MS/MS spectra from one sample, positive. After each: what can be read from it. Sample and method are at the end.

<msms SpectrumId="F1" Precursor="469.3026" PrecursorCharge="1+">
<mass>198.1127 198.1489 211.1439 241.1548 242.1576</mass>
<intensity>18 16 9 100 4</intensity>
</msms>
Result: Ranked ion formulas (unconfirmed): C23H41N4O6+ 0.11. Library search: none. RT = 5.5 min

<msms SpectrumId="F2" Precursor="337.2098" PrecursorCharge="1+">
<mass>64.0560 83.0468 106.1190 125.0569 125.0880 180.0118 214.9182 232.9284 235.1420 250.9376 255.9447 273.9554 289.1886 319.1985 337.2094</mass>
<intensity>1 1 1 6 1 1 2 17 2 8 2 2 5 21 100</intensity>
<assignment>"" "C3H8NaO+" "" "C5H10NaO2+" "" "" "" "" "C11H20N2NaO2+" "" "" "" "C15H26N2NaO2+" "C16H28N2NaO3+" "precursor"</assignment>
</msms>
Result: Ion formula probably C16H30N2NaO4+. RT = 5.5 min.
Chance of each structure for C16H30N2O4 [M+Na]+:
  0.14 CCC1(CO)COC2(CCC3(CC2)NC(CC)(CO)CO3)N1
  0.10 COC(C)(C)C12CC(O)(C(C)C)ON1C1CCCCC1N2O
  0.03 CC(C)CC(=O)NCC1CCC(NC(=O)CC(C)C)C(O)O1
  0.03 CC(C)(CO)C(O)C(=O)NCCC(=O)NCC1CCCCC1
  0.70 something else

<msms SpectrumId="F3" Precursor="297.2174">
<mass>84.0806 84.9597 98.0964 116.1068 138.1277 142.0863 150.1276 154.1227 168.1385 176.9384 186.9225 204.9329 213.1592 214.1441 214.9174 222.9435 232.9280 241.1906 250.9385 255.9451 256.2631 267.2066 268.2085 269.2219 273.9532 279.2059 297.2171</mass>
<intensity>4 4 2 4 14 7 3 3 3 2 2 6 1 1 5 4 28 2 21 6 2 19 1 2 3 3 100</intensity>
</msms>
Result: Precursor loses H2O to 279.2059, CH2O to 267.2066. No formula scored well. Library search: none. RT = 5.5 min

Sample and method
Instrument: Q Exactive
Method: LC-MS/MS, Q Exactive, DDA
Run type: blank
Dataset: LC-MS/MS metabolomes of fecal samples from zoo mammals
